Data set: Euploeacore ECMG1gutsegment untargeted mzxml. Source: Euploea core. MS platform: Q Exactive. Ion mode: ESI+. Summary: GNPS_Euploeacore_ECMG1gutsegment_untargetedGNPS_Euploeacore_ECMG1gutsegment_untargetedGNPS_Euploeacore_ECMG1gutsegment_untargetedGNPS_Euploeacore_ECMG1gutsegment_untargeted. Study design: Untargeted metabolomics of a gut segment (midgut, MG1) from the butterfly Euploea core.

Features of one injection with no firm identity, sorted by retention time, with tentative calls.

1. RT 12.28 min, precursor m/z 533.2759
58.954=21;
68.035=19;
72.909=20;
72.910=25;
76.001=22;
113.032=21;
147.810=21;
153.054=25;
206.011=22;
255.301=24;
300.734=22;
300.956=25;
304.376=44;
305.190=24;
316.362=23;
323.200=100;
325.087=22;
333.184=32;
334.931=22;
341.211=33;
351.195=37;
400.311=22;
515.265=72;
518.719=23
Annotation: Likely formula C29H40O9 ([M+H]+, ion C29H41O9+). Some main peaks are unassigned, so the spectrum may be mixed.

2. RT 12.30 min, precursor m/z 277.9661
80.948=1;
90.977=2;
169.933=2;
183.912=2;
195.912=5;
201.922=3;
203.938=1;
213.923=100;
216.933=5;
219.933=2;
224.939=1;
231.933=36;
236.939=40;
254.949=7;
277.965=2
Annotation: Likely inorganic or metal-containing ion.

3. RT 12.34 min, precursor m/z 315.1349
95.086=2;
100.113=4;
110.060=2;
111.044=2;
115.075=2;
128.071=2;
129.055=2;
143.070=2;
155.112=2;
199.180=2;
205.166=9;
209.165=2;
210.149=8;
211.152=4;
212.201=62;
219.164=17;
227.118=14 C14H15N2O+ loss of C3H4O3;
227.175=2;
228.178=1;
240.089=4;
241.097=1;
250.901=2;
255.113=64 C15H15N2O2+ loss of C2H4O2;
256.115=1;
268.911=2;
269.128=15 C16H17N2O2+ loss of CH2O2;
282.695=4;
283.107=2;
287.139=1;
287.237=2;
297.123=100 C17H17N2O3+ loss of H2O;
297.188=3;
297.222=2;
298.127=2;
300.110=1;
315.133=14 C17H19N2O4+ precursor
Annotation: Likely formula C17H18N2O4 ([M+H]+, ion C17H19N2O4+).
